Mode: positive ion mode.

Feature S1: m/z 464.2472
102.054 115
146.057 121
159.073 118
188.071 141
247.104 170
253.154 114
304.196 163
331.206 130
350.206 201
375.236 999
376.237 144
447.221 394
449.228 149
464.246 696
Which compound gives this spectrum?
Mass differences fit NH3 to 447.221. By mass alone: 102.054 C4H8NO2+. Retention time: 157 s.

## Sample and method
Source given for the study: Homo sapiens
Mass spectrometer: maXis
Study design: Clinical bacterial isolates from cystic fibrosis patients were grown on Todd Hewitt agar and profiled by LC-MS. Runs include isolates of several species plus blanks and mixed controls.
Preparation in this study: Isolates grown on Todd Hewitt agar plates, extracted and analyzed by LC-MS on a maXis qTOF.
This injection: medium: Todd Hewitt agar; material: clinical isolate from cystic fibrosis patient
Data set: CF Strains Todd Hewitt Agar
MassIVE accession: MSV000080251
